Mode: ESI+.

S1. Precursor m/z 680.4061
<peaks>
73.028 → 1.00 [C3H5O2+]
87.044 → 0.17 [C4H7O2+]
89.059 → 0.60 [C4H9O2+]
117.055 → 0.07 [C5H9O3+]
133.086 → 0.35 [C6H13O3+]
142.882 → 0.04
148.024 → 0.04
181.199 → 0.04
236.114 → 0.05
323.808 → 0.05
559.456 → 0.04
</peaks>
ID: Ion C29H62NO16+, likely [M+NH4]+ of C29H58O16; structure open. Confidence 0.88. Elutes at 8.6 min.
Structure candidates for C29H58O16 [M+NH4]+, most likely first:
- 18% O=COCCOCCOCCOCCOCCOCCOCCOCCOCCOCCOCCOCCOCCOCCO (in silico)
- 7% O=C(O)CCOCCOCCOCCOCCOCCOCCOCCOCCOCCOCCOCCOCCOCCO
- 4% COC(=O)COCCOCCOCCOCCOCCOCCOCCOCCOCCOCCOCCOCCOCCO
- 71% none of these

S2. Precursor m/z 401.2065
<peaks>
74.060 → 0.07 [C3H8NO+]
135.080 → 0.16 [C9H11O+]
161.096 → 0.14 [C11H13O+]
173.096 → 0.28 [C12H13O+]
234.112 → 1.00 [C13H16NO3+ (loss of C9H13NO2)]
401.207 → 0.39 [C22H29N2O5+ (precursor)]
</peaks>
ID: Ion C22H29N2O5+, likely [M+H]+ of C22H28N2O5; structure open. Confidence 0.88. Elutes at 8.6 min.
Structure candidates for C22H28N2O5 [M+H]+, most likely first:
- 20% CC(Cc1ccc(OCC2CNC(=O)O2)cc1)NCC(O)COc1ccccc1 (in silico)
- 80% none of these

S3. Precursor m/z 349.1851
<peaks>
59.049 → 0.16 [C3H7O+]
99.007 → 0.12 [C4H3O3+]
117.017 → 0.05 [C4H5O4+]
117.090 → 0.06 [C6H13O2+]
121.065 → 0.02 [C8H9O+]
157.049 → 0.11 [C7H9O4+ (loss of C9H20O4)]
173.095 → 0.03 [C12H13O+ (loss of C4H16O7)]
225.126 → 0.04
229.121 → 0.03 [C15H17O2+ (loss of CH12O6)]
243.137 → 0.02
257.117 → 0.03
257.153 → 0.03
267.136 → 0.03
285.147 → 0.03
303.123 → 0.03
313.138 → 0.02
331.152 → 0.03
349.184 → 1.00 [C16H29O8+ (precursor)]
</peaks>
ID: Ion C16H29O8+, likely [M+H]+ of C16H28O8; structure open. Confidence 0.87. Elutes at 8.7 min.

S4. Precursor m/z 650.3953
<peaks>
87.044 → 1.00 [C4H7O2+]
89.059 → 0.25 [C4H9O2+]
133.086 → 0.15 [C6H13O3+]
</peaks>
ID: [M+NH4]+ of C28H56O15, probably CC(=O)OCCOCCOCCOCCOCCOCCOCCOCCOCCOCCOCCOCCOCCO. Likely class: Carboxylic acids and derivatives. Confidence 0.74. Elutes at 8.7 min.
Structure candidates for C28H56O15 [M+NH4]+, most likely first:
- 74% CC(=O)OCCOCCOCCOCCOCCOCCOCCOCCOCCOCCOCCOCCOCCO
- 26% none of these

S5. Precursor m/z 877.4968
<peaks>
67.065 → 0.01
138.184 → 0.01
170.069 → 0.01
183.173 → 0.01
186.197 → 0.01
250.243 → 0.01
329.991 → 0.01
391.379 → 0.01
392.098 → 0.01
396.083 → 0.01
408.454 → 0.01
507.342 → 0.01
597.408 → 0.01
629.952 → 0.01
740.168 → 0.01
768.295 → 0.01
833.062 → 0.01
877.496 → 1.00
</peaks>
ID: Ion formula probably C38H78NaO20+. Another ion of the same compound would help confirm this. Elutes at 8.7 min.

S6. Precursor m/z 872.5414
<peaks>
87.044 → 0.22 [C4H7O2+]
89.059 → 1.00 [C4H9O2+ from *CCOCCO]
107.070 → 0.06 [C4H11O3+ from *OCCOCCO]
131.070 → 0.05 [C6H11O3+]
133.086 → 0.55 [C6H13O3+ from *CCOCCOCCO]
177.112 → 0.06 [C8H17O4+ from *CCOCCOCCOCCO]
</peaks>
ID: [M+NH4]+ of C38H78O20, probably OCCOCCOCCOCCOCCOCCOCCOCCOCCOCCOCCOCCOCCOCCOCCOCCOCCOCCOCCO. Likely class: Organooxygen compounds. Confidence 0.73. Elutes at 8.7 min.
Structure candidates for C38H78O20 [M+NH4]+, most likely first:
- 73% OCCOCCOCCOCCOCCOCCOCCOCCOCCOCCOCCOCCOCCOCCOCCOCCOCCOCCOCCO
- 27% none of these

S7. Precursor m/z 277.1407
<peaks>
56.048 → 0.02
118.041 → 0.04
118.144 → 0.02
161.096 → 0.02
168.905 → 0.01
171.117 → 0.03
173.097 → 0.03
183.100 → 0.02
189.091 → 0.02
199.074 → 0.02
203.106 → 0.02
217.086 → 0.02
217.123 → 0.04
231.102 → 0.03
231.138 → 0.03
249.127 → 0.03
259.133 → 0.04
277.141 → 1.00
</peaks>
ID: Ion formula probably C14H22NaO4+. Another ion of the same compound would help confirm this. Elutes at 8.9 min.

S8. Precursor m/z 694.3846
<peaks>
59.049 → 0.11 [C3H7O+]
61.938 → 0.07
64.885 → 0.08
87.044 → 0.06 [C4H7O2+]
89.060 → 0.14 [C4H9O2+]
103.039 → 0.70 [C4H7O3+]
106.135 → 0.06
117.055 → 1.00 [C5H9O3+]
133.086 → 0.09 [C6H13O3+]
147.066 → 0.10 [C6H11O4+]
168.912 → 0.07
183.176 → 0.07
246.076 → 0.07 [C13H12NO4+]
264.947 → 0.07
301.756 → 0.07
394.670 → 0.06
559.456 → 0.07
580.861 → 0.07
</peaks>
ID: [M+NH4]+ of C29H56O17; best candidate, uncertain: COC(=O)COCCOCCOCCOCCOCCOCCOCCOCCOCCOCCOCCOCCOCC(=O)O. Likely class: Carboxylic acids and derivatives. Confidence 0.56. Elutes at 8.9 min.
Structure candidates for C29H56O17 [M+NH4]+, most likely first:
- 56% COC(=O)COCCOCCOCCOCCOCCOCCOCCOCCOCCOCCOCCOCCOCC(=O)O
- 44% none of these

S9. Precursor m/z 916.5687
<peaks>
87.044 → 0.25 [C4H7O2+]
89.059 → 1.00 [C4H9O2+ from *CCOCCO]
131.070 → 0.05 [C6H11O3+]
133.086 → 0.57 [C6H13O3+ from *CCOCCOCCO]
177.112 → 0.05 [C8H17O4+ from *CCOCCOCCOCCO]
</peaks>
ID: [M+NH4]+ of C40H82O21, probably OCCOCCOCCOCCOCCOCCOCCOCCOCCOCCOCCOCCOCCOCCOCCOCCOCCOCCOCCOCCO. Likely class: Organooxygen compounds. Confidence 0.76. Elutes at 8.9 min.
Structure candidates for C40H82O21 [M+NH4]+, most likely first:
- 76% OCCOCCOCCOCCOCCOCCOCCOCCOCCOCCOCCOCCOCCOCCOCCOCCOCCOCCOCCOCCO
- 24% none of these

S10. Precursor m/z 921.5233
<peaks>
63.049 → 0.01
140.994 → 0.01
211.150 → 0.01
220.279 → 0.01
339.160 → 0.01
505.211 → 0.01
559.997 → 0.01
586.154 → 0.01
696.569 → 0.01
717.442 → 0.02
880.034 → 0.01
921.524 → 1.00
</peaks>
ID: Ion formula probably C40H82NaO21+. Another ion of the same compound would help confirm this. Elutes at 8.9 min.

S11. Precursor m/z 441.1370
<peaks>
92.023 → 0.06
227.052 → 0.43 [C8H12NaO6+]
325.053 → 1.00 [C12H14NaO9+ (loss of C6H12O2)]
425.225 → 0.05
441.136 → 0.72 [C18H26NaO11+ (precursor)]
</peaks>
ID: Ion formula probably C18H26NaO11+. This scan alone may not settle the call. Confidence 0.69. Elutes at 9.0 min.

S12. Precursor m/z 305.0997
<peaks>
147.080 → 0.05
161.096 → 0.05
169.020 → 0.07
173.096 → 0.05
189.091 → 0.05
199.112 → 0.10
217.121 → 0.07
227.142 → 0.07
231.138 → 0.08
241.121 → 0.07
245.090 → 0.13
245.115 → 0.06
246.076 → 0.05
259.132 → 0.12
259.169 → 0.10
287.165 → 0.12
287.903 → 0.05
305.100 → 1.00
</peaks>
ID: Ion formula probably C14H18NaO6+. This scan alone may not settle the call. Elutes at 9.0 min.

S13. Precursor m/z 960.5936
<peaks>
87.044 → 0.27 [C4H7O2+]
89.059 → 1.00 [C4H9O2+ from *CCOCCO]
107.070 → 0.05 [C4H11O3+ from *OCCOCCO]
131.070 → 0.05 [C6H11O3+]
133.086 → 0.56 [C6H13O3+ from *CCOCCOCCO]
177.112 → 0.05 [C8H17O4+ from *CCOCCOCCOCCO]
</peaks>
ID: [M+NH4]+ of C42H86O22, probably OCCOCCOCCOCCOCCOCCOCCOCCOCCOCCOCCOCCOCCOCCOCCOCCOCCOCCOCCOCCOCCO. Likely class: Organooxygen compounds. Confidence 0.77. Elutes at 9.1 min.
Structure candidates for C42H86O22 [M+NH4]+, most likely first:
- 77% OCCOCCOCCOCCOCCOCCOCCOCCOCCOCCOCCOCCOCCOCCOCCOCCOCCOCCOCCOCCOCCO
- 23% none of these

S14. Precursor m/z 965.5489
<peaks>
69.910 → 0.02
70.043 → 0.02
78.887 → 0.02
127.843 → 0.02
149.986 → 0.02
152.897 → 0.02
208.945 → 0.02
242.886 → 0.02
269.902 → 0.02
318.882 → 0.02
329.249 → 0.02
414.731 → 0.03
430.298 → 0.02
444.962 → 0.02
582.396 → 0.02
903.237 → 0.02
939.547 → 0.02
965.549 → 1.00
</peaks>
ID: Composition C42H86NaO22+; not identified further. Another ion of the same compound would help confirm this. Elutes at 9.1 min.

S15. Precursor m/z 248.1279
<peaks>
83.085 → 0.16 [C6H11+ from *C1CCCCC1]
100.112 → 0.11 [C6H14N+ from *NC1CCCCC1]
148.039 → 1.00 [C8H6NO2+ (loss of C6H12O)]
149.023 → 0.78 [C8H5O3+ from *C(=O)c1ccccc1C(=O)O]
230.117 → 0.14 [C14H16NO2+ (loss of H2O)]
</peaks>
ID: [M+H]+ of C14H17NO3, probably 2-(cyclohexylcarbamoyl)benzoic acid, O=C(O)c1ccccc1C(=O)NC1CCCCC1. Confidence 0.76. Elutes at 9.2 min.
Structure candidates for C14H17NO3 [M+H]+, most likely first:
- 76% 2-(cyclohexylcarbamoyl)benzoic acid, O=C(O)c1ccccc1C(=O)NC1CCCCC1
- 24% none of these

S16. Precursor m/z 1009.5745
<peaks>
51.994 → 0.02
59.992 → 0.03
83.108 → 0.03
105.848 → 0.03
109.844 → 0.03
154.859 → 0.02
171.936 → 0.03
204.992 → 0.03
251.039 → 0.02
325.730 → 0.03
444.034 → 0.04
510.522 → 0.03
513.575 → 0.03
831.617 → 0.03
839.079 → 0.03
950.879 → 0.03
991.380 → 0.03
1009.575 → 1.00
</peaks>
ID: Ion formula probably C44H90NaO23+. Another ion of the same compound would help confirm this. Elutes at 9.3 min.

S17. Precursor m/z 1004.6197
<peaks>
87.044 → 0.30 [C4H7O2+]
89.059 → 1.00 [C4H9O2+ from *CCOCCO]
107.070 → 0.05 [C4H11O3+ from *OCCOCCO]
117.091 → 0.04 [C6H13O2+]
131.070 → 0.05 [C6H11O3+]
133.086 → 0.55 [C6H13O3+ from *CCOCCOCCO]
177.111 → 0.06 [C8H17O4+ from *CCOCCOCCOCCO]
</peaks>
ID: [M+NH4]+ of C44H90O23, probably OCCOCCOCCOCCOCCOCCOCCOCCOCCOCCOCCOCCOCCOCCOCCOCCOCCOCCOCCOCCOCCOCCO. Likely class: Organooxygen compounds. Confidence 0.74. Elutes at 9.3 min.
Structure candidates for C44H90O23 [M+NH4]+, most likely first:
- 74% OCCOCCOCCOCCOCCOCCOCCOCCOCCOCCOCCOCCOCCOCCOCCOCCOCCOCCOCCOCCOCCOCCO
- 26% none of these

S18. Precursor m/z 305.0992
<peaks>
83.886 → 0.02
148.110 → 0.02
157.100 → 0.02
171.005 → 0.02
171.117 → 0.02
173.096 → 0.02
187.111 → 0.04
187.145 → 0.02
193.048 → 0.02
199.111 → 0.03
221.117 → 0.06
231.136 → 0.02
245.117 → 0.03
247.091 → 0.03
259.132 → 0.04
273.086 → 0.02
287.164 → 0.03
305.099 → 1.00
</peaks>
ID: Ion formula probably C14H18NaO6+. This scan alone may not settle the call. Elutes at 9.4 min.

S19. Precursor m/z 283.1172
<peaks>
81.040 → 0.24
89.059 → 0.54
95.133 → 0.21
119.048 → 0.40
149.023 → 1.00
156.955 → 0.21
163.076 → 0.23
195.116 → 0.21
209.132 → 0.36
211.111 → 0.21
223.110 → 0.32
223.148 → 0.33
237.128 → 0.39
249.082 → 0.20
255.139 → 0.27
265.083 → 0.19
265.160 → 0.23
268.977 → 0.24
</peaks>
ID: Composition C14H19O6+; not identified further. This scan alone may not settle the call. Elutes at 9.4 min.

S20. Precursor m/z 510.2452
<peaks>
91.958 → 0.01
103.038 → 0.01 [C4H7O3+]
127.072 → 0.06
139.072 → 0.19
147.080 → 0.02 [C10H11O+]
151.073 → 0.01
161.096 → 0.03 [C11H13O+]
165.088 → 0.11 [C6H9N6+]
169.084 → 0.01
173.096 → 0.09 [C12H13O+]
183.099 → 0.24 [C6H11N6O+]
194.977 → 0.01
234.112 → 0.20 [C13H16NO3+]
325.744 → 0.01
350.261 → 0.01
407.478 → 0.01
492.235 → 0.11 [C25H30N7O4+ (loss of H2O)]
510.245 → 1.00 [C25H32N7O5+ (precursor)]
</peaks>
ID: Ion formula probably C25H32N7O5+. Confidence 0.58. Elutes at 9.4 min.
Structure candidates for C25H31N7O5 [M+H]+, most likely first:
- 19% CC(C)(c1ccc(OCC(O)CNc2nc(N)nc(N)n2)cc1)c1ccc(OCC2CNC(=O)O2)cc1 (in silico)
- 81% none of these

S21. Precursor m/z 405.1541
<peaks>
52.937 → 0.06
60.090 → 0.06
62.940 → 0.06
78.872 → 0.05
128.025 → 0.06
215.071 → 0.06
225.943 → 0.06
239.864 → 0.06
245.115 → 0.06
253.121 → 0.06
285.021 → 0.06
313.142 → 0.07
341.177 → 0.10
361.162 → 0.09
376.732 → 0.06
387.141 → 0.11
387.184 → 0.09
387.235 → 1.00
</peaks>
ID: Ion formula probably C21H25O8+. Another ion of the same compound would help confirm this. Elutes at 9.4 min.

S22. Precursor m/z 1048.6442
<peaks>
69.927 → 0.05
87.044 → 0.25 [C4H7O2+]
89.059 → 1.00 [C4H9O2+]
133.085 → 0.48 [C6H13O3+]
214.750 → 0.06
350.846 → 0.06
471.727 → 0.06
585.479 → 0.06
636.972 → 0.06
744.492 → 0.06
924.727 → 0.06
</peaks>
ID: [M+NH4]+ of C46H94O24; best candidate, uncertain: OCCOCCOCCOCCOCCOCCOCCOCCOCCOCCOCCOCCOCCOCCOCCOCCOCCOCCOCCOCCOCCOCCOCCO. Confidence 0.64. Elutes at 9.4 min.
Structure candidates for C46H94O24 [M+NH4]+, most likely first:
- 64% OCCOCCOCCOCCOCCOCCOCCOCCOCCOCCOCCOCCOCCOCCOCCOCCOCCOCCOCCOCCOCCOCCOCCO
- 36% none of these

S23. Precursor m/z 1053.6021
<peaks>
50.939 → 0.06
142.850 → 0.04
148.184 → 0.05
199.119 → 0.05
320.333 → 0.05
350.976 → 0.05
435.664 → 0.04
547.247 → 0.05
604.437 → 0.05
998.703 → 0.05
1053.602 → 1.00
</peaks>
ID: Ion formula probably C46H94NaO24+. Another ion of the same compound would help confirm this. Elutes at 9.5 min.

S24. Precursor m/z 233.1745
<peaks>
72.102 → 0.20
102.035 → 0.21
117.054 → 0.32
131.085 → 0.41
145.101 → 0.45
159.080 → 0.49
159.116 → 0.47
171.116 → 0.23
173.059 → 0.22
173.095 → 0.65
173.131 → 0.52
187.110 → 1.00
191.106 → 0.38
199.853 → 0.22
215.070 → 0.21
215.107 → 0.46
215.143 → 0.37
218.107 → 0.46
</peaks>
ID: Small ions: 117.054 C5H9O3+. Elutes at 9.5 min.

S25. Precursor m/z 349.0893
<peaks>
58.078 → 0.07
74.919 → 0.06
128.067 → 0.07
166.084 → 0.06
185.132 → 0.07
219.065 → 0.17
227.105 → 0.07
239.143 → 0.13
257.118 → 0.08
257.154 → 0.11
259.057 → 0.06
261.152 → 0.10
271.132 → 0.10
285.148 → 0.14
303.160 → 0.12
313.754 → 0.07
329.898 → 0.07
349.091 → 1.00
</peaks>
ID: Ion formula probably C15H18NaO8+. Elutes at 9.6 min.

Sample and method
Source given for the study: environmental samples
Mass spectrometer: Q Exactive
Preparation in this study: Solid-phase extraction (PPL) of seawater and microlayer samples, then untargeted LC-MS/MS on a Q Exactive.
Setting: seaspray mesocosm
Material: sea surface microlayer
Extract: solid-phase extraction (PPL)
Project: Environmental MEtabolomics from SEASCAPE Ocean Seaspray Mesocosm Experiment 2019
